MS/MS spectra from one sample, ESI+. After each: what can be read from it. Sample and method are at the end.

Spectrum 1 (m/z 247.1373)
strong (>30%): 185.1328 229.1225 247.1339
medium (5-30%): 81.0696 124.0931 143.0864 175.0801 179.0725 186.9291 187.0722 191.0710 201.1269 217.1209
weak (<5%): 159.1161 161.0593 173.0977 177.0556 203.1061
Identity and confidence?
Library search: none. Formula: undetermined. Losses from the precursor: C5H8 to 179.0725. RT 572 s.

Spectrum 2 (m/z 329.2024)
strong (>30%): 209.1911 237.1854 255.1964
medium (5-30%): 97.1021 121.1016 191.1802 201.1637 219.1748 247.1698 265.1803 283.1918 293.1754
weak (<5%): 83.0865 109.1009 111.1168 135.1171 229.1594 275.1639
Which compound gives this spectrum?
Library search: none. Formula: undetermined. Fragments with one fitting formula: 121.1016 C9H13+, 97.1021 C7H13+. RT 565 s.

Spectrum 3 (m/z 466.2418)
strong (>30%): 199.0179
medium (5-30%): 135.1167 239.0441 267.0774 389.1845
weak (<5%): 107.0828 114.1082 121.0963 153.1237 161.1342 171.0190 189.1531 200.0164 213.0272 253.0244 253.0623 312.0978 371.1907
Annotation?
Ion formula probably C25H37ClNO5+. This scan alone may not settle the call. RT 556 s.

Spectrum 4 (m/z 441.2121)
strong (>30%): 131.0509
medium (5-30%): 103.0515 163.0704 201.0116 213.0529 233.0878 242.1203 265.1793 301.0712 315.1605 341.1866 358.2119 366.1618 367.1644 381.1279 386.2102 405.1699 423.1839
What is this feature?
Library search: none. Formula: undetermined. RT 543 s.

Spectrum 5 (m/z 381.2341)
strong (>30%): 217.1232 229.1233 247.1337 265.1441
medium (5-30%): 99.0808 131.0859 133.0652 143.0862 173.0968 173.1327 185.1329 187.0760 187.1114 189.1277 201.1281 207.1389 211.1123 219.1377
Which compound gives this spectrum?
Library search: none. Formula: undetermined. Fragments with one fitting formula: 173.1327 C13H17+, 143.0862 C11H11+, 131.0859 C10H11+. RT 569 s.

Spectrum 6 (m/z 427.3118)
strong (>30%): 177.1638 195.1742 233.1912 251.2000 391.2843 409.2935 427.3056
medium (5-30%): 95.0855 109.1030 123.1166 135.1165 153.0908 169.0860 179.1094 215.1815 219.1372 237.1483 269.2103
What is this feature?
Ion formula probably C24H43O6+. This scan alone may not settle the call. (p = 0.71). RT 568 s.

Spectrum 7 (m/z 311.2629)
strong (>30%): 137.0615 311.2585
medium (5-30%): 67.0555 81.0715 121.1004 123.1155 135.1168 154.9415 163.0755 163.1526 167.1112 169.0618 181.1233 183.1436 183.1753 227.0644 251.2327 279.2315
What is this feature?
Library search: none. Formula: undetermined. Fragments with one fitting formula: 67.0555 C5H7+. RT 596 s.

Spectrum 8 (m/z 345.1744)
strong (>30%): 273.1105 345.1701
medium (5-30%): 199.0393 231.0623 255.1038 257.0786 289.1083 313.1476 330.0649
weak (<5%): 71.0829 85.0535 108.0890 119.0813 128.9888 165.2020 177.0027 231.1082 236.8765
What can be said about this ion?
C20H25O5+; most likely C20H24O5 as [M+H]+. No structure assigned. This scan alone may not settle the call. (p = 0.71). RT 580 s.

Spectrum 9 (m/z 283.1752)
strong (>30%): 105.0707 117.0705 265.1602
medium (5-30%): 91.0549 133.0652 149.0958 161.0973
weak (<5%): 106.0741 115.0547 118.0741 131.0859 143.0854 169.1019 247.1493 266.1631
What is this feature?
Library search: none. Formula: undetermined. Fragments with one fitting formula: 105.0707 C8H9+, 91.0549 C7H7+. RT 580 s.

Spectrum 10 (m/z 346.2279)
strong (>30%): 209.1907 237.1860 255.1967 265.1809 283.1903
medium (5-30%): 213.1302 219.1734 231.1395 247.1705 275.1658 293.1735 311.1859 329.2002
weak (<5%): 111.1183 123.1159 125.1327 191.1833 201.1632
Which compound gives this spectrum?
[M+NH4]+ of C17H28O6; a weak lead is CCCCCCCCCCC(C(=O)O)C1(C(=O)O)CCC(=O)O1 or something close to it. (p = 0.58). RT 565 s.
Candidates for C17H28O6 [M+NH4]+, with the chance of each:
CCCCCCCCCCC(C(=O)O)C1(C(=O)O)CCC(=O)O1, p=0.43
2-decyl-3-(4-oxooxetan-2-yl)butanedioic acid, CCCCCCCCCCC(C(=O)O)C(C(=O)O)C1CC(=O)O1, p=0.09
2-hydroxy-2-(3-oxotetradec-1-en-4-yl)propanedioic acid, C=CC(=O)C(CCCCCCCCCC)C(O)(C(=O)O)C(=O)O, p=0.03
none of these, p=0.45

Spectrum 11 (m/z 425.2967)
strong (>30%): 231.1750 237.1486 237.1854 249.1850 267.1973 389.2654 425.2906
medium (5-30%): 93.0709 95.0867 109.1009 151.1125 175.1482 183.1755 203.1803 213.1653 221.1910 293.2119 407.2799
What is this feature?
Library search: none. Formula: undetermined. Fragments with one fitting formula: 95.0867 C7H11+, 93.0709 C7H9+. RT 590 s.

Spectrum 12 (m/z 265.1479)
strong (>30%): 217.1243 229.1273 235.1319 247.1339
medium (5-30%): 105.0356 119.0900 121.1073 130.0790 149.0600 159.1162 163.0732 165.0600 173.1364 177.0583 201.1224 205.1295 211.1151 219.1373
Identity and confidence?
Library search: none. Formula: undetermined. Losses from the precursor: 2 H2O to 229.1273. RT 572 s.

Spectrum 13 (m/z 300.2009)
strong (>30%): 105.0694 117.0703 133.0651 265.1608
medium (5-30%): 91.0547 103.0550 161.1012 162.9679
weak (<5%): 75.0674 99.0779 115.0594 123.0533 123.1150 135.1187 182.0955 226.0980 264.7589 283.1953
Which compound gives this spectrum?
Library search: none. Candidate ion formulas, none certain: C16H30NO2S+ (score 0.44, explains 66%). Fragments with one fitting formula: 91.0547 C7H7+. RT 583 s.

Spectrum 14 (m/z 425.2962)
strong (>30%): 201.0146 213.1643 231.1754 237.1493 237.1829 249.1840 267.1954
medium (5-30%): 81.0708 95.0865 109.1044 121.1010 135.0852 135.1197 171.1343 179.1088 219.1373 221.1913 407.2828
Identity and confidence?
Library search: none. Candidate ion formulas, none certain: C22H41N4O2S+ (score 0.19, explains 82%). Losses from the precursor: H2O to 407.2828. Fragments with one fitting formula: 95.0865 C7H11+, 81.0708 C6H9+. RT 586 s.

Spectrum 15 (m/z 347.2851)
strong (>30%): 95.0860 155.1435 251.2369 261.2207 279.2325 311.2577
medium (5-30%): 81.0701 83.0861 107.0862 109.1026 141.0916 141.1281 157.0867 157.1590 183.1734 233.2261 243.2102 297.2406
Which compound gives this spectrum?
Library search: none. Formula: undetermined. Fragments with one fitting formula: 109.1026 C8H13+, 107.0862 C8H11+, 95.0860 C7H11+, 83.0861 C6H11+, 81.0701 C6H9+. RT 594 s.

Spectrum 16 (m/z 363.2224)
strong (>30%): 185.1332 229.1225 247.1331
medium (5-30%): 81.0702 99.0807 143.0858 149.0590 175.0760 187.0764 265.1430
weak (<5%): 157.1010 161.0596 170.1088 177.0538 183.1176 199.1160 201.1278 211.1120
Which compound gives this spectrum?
Ion formula probably C21H31O5+. (p = 0.80). RT 570 s.

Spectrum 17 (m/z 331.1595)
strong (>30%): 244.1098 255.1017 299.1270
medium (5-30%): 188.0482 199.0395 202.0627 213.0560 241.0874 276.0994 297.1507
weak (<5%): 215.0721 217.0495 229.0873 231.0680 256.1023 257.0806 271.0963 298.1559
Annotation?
Ion formula probably C19H23O5+. (p = 0.70). RT 557 s.

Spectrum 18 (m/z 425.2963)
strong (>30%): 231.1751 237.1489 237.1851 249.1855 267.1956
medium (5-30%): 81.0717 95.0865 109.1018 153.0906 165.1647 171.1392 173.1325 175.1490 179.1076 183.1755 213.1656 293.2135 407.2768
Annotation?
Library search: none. Formula: undetermined. Fragments with one fitting formula: 171.1392 C10H19O2+, 165.1647 C12H21+, 109.1018 C8H13+, 95.0865 C7H11+. RT 588 s.

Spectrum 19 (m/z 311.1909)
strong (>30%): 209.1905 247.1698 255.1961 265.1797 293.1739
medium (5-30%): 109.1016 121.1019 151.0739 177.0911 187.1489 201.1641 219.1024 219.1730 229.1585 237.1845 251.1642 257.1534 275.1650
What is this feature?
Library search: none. Formula: undetermined. Fragments with one fitting formula: 121.1019 C9H13+, 109.1016 C8H13+. RT 565 s.

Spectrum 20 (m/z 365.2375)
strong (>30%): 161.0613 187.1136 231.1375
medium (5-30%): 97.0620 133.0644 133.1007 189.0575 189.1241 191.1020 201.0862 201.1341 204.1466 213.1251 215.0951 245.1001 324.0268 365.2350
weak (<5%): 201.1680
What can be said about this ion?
Ion formula probably C21H33O5+. This scan alone may not settle the call. (p = 0.68). RT 558 s.
Candidates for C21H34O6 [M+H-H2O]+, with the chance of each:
CCCCCC(=O)OC1C=C2COC(O)C2(O)C2(C)C(O)CCC(C)(C)C12, p=0.30
none of these, p=0.70

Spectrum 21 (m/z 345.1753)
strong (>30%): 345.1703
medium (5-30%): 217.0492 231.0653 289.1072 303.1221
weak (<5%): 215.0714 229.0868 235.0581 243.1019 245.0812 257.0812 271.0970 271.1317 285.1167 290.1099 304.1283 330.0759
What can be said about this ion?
Ion formula probably C20H25O5+. (p = 0.80). RT 548 s.

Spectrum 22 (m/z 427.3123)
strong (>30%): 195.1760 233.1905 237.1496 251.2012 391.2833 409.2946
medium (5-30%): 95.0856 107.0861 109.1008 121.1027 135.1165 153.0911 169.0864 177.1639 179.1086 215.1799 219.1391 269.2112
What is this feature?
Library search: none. Formula: undetermined. Fragments with one fitting formula: 121.1027 C9H13+, 107.0861 C8H11+, 95.0856 C7H11+. RT 571 s.

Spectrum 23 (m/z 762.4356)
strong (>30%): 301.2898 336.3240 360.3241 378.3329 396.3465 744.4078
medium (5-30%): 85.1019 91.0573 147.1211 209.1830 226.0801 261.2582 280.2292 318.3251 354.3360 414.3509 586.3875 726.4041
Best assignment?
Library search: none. Formula: undetermined. Fragments with one fitting formula: 85.1019 C6H13+. RT 541 s.

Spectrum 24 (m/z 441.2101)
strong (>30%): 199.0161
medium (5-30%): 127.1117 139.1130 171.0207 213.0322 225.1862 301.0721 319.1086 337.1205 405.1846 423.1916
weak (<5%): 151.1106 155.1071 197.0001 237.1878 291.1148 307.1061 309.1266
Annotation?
C23H34ClO6+; most likely C23H33ClO6 as [M+H]+. No structure assigned. (p = 0.85). RT 600 s.

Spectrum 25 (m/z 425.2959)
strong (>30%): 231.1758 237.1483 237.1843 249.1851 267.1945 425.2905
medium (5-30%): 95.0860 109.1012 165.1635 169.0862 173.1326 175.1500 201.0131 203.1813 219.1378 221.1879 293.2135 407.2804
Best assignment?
Ion formula probably C24H41O6+. This scan alone may not settle the call. (p = 0.60). RT 584 s.

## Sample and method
Mass spectrometer: Maxis II HD Bruker q-TOF
Study design: A spectral library dataset of NIH natural products plate 15 acquired with different MS/MS precursor filtering (isolation) windows from 0.5 to 10 Da. The design tests how window width affects acquisition; blanks are included.
This injection: material: NIH natural products library plate 15; method: filtering window 1 Da
Title: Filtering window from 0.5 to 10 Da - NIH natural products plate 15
